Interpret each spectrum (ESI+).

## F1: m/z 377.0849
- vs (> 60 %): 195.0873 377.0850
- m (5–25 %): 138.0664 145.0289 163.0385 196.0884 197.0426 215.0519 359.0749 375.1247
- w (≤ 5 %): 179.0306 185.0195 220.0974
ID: Composition C16H18NaO9+; not identified further. RT = 2.1 min

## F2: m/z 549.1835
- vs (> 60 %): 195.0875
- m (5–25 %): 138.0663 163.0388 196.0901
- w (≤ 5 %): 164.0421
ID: Small ions: 138.0663 C6H8N3O+. Formula candidates: C25H33N4O6S2+, score 0.15. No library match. RT = 2.1 min

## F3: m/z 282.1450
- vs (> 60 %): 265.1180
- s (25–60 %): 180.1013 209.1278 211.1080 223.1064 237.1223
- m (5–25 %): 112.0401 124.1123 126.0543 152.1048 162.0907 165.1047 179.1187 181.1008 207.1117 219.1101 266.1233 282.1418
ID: Ion formula probably C13H20N3O4+. Confidence 0.82. RT = 2.3 min.
Fragment ions: m/z 112.0401 C5H6NO2+; m/z 124.1123 C8H14N+; m/z 126.0543 C6H8NO2+; m/z 162.0907 C10H12NO+; m/z 179.1187 C10H15N2O+; m/z 180.1013 C10H14NO2+; m/z 207.1117 C11H15N2O2+; m/z 209.1278 C11H17N2O2+; m/z 211.1080 C10H15N2O3+; m/z 237.1223 C12H17N2O3+; m/z 265.1180 C13H17N2O4+; m/z 282.1418 C13H20N3O4+ precursor

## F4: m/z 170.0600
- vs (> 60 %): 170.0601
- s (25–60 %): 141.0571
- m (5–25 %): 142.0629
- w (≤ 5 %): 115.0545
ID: Ion C11H8NO+, likely [M+H]+ of C11H7NO; structure open. Confidence 0.82. RT = 2.6 min.
Fragment ions: m/z 115.0545 C9H7+; m/z 141.0571 C10H7N+•; m/z 170.0601 C11H8NO+ precursor

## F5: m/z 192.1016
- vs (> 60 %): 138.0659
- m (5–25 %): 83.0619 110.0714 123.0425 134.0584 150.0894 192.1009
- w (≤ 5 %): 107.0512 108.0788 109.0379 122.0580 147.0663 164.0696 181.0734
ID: Composition C11H14NO2+; not identified further. This scan alone may not settle the call. RT = 2.6 min

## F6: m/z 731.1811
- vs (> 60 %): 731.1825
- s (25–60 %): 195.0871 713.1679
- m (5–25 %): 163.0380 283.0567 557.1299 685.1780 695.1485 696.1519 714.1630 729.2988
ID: Ion C32H36NaO18+, likely [M+Na]+ of C32H36O18; structure open. This scan alone may not settle the call. Confidence 0.73. RT = 2.8 min.
Chance of each structure for C32H36O18 [M+Na]+: O=C(OC1CC(O)(C(=O)O)CC(O)C1O)C1C(C(=O)OC2CC(O)(C(=O)O)CC(O)C2O)C(c2ccc(O)c(O)c2)C1c1ccc(O)c(O)c1: 0.39; something else: 0.61
Fragment ions: m/z 163.0380 C9H7O3+; m/z 195.0871 C7H15O6+; m/z 283.0567 C14H12NaO5+; m/z 713.1679 C32H34NaO17+; m/z 731.1825 C32H36NaO18+ precursor

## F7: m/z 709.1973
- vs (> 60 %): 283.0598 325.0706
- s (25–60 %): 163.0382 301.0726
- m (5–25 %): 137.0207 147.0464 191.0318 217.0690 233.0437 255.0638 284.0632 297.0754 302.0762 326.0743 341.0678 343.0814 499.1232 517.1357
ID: Ion C32H37O18+, likely [M+H]+ of C32H36O18; structure open. Confidence 0.83. RT = 2.9 min.
Fragment ions: m/z 163.0382 C9H7O3+; m/z 233.0437 C12H9O5+; m/z 283.0598 C16H11O5+; m/z 297.0754 C17H13O5+; m/z 325.0706 C18H13O6+; m/z 343.0814 C18H15O7+; m/z 499.1232 C25H23O11+; m/z 517.1357 C25H25O12+

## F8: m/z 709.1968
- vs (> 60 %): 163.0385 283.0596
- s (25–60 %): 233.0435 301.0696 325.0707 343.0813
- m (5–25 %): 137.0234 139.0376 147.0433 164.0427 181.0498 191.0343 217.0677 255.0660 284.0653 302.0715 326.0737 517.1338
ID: Ion C32H37O18+, likely [M+H]+ of C32H36O18; structure open. Confidence 0.83. RT = 2.9 min.
Fragment ions: m/z 137.0234 C7H5O3+; m/z 147.0433 C9H7O2+; m/z 163.0385 C9H7O3+; m/z 181.0498 C9H9O4+; m/z 191.0343 C10H7O4+; m/z 233.0435 C12H9O5+; m/z 255.0660 C15H11O4+; m/z 283.0596 C16H11O5+; m/z 301.0696 C16H13O6+; m/z 325.0707 C18H13O6+; m/z 343.0813 C18H15O7+; m/z 517.1338 C25H25O12+

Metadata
Source given for the study: food metagenome
Mass spectrometer: maXis
Study design: Food and beverage samples (tea, coffee, tomato, meat, milk and yogurt) were profiled by untargeted LC-MS/MS as part of a FoodOmics class project. The design is mainly a survey of food types, with some time-course tomato samples.
Preparation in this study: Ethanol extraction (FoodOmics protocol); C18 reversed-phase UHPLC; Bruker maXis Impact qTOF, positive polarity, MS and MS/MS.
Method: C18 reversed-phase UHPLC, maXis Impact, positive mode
Material: coffee
Extract: ethanol
Study: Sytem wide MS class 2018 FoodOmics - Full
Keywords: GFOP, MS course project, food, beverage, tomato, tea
